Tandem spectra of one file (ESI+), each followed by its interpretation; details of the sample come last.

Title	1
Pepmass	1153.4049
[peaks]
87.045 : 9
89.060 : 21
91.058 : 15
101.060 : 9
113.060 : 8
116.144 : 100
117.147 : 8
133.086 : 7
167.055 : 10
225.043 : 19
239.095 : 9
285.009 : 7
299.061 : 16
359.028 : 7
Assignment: Low-mass fragments fit 116.144 C7H18N+, 89.060 C4H9O2+, 87.045 C4H7O2+. Retention 64.2 min.

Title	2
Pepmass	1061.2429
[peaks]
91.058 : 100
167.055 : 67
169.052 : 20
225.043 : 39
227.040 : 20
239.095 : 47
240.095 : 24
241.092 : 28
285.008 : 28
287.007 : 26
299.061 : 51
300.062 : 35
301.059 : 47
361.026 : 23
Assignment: No annotation. Retention 64.2 min.

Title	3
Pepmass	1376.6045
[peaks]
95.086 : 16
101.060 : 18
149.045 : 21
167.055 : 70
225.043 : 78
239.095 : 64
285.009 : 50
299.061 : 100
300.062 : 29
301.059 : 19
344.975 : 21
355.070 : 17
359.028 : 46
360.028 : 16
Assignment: Unassigned. Retention 64.2 min.

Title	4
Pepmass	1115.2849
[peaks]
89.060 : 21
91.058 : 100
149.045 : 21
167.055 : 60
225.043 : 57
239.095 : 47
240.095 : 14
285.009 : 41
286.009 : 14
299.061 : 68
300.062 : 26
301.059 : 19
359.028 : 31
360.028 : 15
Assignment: Reads as siloxane background ion. (p = 0.95). Retention 64.2 min.

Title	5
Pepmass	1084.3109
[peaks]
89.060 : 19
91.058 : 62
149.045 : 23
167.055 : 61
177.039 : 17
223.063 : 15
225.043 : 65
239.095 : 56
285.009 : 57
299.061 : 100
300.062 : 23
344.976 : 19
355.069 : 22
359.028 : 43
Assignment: Reads as siloxane background ion. (p = 0.95). Retention 64.2 min.

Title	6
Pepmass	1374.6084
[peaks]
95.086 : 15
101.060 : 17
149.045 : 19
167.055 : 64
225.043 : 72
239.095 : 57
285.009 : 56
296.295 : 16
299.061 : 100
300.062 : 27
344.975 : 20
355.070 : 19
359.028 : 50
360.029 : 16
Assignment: No confident match or formula. Retention 64.2 min.

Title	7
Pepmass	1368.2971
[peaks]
167.055 : 16 C5H11O6+
225.043 : 23
239.095 : 10
266.284 : 14 C18H36N+
278.284 : 58 C19H36N+
279.268 : 15 C19H35O+
285.009 : 26
296.294 : 100 C19H38NO+
297.298 : 18
299.061 : 29
314.305 : 32 C19H40NO2+
359.028 : 19
648.628 : 12
666.639 : 9
Assignment: Tentatively the lipid Cer 42:0;O4 (C42H85NO5, [2M+H]+). This ion alone may not settle the call. (p = 0.65). Retention 64.2 min.

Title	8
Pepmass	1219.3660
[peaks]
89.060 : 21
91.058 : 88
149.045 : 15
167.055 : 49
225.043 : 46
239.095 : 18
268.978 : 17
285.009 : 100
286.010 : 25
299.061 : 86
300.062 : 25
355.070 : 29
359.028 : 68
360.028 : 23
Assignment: Reads as siloxane background ion. (p = 0.95). Retention 64.2 min.

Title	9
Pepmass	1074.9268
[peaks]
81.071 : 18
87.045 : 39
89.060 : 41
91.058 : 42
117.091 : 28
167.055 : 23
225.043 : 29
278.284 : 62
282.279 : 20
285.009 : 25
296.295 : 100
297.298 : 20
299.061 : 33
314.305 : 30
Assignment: Low-mass fragments fit 89.060 C4H9O2+, 87.045 C4H7O2+, 81.071 C6H9+. Retention 64.2 min.

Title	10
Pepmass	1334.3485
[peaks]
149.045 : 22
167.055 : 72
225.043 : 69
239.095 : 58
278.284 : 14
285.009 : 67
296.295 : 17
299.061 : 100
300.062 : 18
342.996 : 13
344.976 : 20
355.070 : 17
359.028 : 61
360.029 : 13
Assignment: Reads as siloxane background ion. (p = 0.95). Retention 64.3 min.

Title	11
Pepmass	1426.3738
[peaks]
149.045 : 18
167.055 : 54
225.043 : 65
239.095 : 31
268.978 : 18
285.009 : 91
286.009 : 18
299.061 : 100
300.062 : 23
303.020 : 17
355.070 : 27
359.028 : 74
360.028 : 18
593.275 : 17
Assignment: Reads as siloxane background ion. (p = 0.95). Retention 64.3 min.

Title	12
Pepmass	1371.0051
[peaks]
167.055 : 44 C5H11O6+
225.043 : 52
239.095 : 27
264.268 : 56 C18H34N+
278.284 : 60 C19H36N+
282.279 : 93 C18H36NO+
283.282 : 29
285.009 : 62
296.295 : 100 C19H38NO+
297.298 : 30
299.061 : 70
300.289 : 32 C18H38NO2+
314.305 : 30 C19H40NO2+
359.028 : 46
Assignment: Tentative composition C73H146NO17P2+. (p = 0.57). Retention 64.3 min.

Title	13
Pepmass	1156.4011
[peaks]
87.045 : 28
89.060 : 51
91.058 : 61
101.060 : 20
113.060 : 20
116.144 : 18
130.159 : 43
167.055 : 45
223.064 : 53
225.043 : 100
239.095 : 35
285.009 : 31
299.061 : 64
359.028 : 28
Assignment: Low-mass fragments fit 130.159 C8H20N+, 116.144 C7H18N+, 89.060 C4H9O2+, 87.045 C4H7O2+. Retention 64.3 min.

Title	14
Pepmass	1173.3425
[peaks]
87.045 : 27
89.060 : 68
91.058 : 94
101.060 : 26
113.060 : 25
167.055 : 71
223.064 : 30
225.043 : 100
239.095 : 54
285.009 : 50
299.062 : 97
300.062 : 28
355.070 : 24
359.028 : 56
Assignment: Reads as siloxane background ion. (p = 0.95). Retention 64.4 min.

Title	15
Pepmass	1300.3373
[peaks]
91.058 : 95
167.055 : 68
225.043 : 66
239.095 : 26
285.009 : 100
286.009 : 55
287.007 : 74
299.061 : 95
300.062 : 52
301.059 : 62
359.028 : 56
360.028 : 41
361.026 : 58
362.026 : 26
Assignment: Not annotated. Retention 64.4 min.

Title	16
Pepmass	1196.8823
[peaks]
87.045 : 63 C4H7O2+
89.060 : 100 C4H9O2+
91.058 : 67
101.060 : 39 C5H9O2+
115.076 : 38 C6H11O2+
117.091 : 55 C6H13O2+
167.055 : 57 C5H11O6+
225.043 : 88
239.095 : 42
285.009 : 45 C7H9O12+
299.062 : 83
359.028 : 36
533.255 : 38
593.275 : 48
Assignment: Tentative composition C60H126NO21+. The call may need more than this one scan. (p = 0.59). Retention 64.4 min.

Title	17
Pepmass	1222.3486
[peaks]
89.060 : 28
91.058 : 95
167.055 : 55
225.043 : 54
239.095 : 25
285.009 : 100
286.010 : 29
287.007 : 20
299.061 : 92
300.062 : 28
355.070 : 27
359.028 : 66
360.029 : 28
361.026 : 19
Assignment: Reads as siloxane background ion. (p = 0.95). Retention 64.4 min.

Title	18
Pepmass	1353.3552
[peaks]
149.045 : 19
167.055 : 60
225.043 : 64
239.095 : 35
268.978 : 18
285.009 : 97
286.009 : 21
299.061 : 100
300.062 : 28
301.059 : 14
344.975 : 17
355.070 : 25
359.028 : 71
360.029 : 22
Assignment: Reads as siloxane background ion. (p = 0.95). Retention 64.4 min.

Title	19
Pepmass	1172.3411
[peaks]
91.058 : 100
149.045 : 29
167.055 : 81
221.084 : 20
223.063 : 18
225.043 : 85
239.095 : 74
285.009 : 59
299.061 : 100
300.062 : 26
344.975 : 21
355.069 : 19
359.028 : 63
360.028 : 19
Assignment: Reads as siloxane background ion. (p = 0.95). Retention 64.5 min.

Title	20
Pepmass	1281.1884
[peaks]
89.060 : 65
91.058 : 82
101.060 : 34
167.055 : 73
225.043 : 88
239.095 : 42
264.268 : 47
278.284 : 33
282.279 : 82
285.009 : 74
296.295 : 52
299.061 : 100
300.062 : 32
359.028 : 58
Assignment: Low-mass fragments fit 89.060 C4H9O2+. Retention 64.5 min.

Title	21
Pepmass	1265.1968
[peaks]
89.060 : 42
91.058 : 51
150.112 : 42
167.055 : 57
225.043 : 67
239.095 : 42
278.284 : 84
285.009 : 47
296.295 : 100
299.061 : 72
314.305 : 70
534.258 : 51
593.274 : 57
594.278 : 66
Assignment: Low-mass fragments fit 150.112 C6H16NO3+, 89.060 C4H9O2+. Retention 64.5 min.

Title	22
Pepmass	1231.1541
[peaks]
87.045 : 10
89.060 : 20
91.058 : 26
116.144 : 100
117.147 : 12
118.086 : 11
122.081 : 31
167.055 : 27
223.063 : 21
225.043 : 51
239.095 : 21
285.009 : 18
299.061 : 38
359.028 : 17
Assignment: Low-mass fragments fit 122.081 C4H12NO3+, 118.086 C5H12NO2+, 116.144 C7H18N+, 89.060 C4H9O2+, 87.045 C4H7O2+. Retention 64.5 min.

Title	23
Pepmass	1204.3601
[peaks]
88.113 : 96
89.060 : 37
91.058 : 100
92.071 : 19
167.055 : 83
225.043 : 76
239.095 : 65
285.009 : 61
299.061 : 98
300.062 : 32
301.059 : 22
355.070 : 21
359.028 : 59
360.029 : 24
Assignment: Low-mass fragments fit 92.071 C3H10NO2+, 89.060 C4H9O2+, 88.113 C5H14N+. Retention 64.5 min.

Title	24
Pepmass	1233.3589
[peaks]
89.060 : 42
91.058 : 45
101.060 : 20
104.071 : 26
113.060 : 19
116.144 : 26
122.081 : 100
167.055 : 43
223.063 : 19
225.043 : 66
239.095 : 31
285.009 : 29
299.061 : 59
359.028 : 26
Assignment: Low-mass fragments fit 122.081 C4H12NO3+, 116.144 C7H18N+, 104.071 C4H10NO2+, 89.060 C4H9O2+. Retention 64.5 min.

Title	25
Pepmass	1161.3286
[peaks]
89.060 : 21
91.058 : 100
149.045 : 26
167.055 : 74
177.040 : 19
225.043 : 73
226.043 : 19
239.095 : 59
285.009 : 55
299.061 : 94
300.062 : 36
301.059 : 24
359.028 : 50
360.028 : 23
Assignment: Low-mass fragments fit 89.060 C4H9O2+. Retention 64.5 min.

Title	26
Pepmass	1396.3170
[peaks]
167.055 : 23 C5H11O6+
225.043 : 22
239.095 : 18
266.284 : 14 C18H36N+
278.284 : 59 C19H36N+
279.268 : 14 C19H35O+
284.294 : 15 C18H38NO+
285.009 : 18
296.294 : 100 C19H38NO+
297.298 : 22
299.061 : 27
314.305 : 32 C19H40NO2+
359.028 : 16
662.644 : 10
Assignment: Tentatively the lipid Cer 43:0;O4 (C43H87NO5, [2M+H]+). This ion alone may not settle the call. (p = 0.64). Retention 64.5 min.

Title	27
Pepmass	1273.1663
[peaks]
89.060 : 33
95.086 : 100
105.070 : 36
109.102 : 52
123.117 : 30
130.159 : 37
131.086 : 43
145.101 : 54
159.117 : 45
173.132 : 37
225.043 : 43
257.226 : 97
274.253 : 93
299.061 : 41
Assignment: Low-mass fragments fit 130.159 C8H20N+, 89.060 C4H9O2+. Retention 64.5 min.

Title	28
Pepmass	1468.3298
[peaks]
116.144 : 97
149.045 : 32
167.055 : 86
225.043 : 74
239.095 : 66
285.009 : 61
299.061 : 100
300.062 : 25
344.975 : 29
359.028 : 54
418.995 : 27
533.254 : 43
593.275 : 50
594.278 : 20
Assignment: Reads as siloxane background ion. (p = 0.95). Retention 64.6 min.

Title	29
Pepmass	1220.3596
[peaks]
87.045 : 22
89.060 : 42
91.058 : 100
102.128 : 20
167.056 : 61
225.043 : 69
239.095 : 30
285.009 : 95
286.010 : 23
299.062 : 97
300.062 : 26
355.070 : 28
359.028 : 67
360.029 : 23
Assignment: Reads as siloxane background ion. (p = 0.95). Retention 64.6 min.

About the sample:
Source: Theonella swinhoei
Instrument: Q Exactive
Strain: yellow chemotype
Data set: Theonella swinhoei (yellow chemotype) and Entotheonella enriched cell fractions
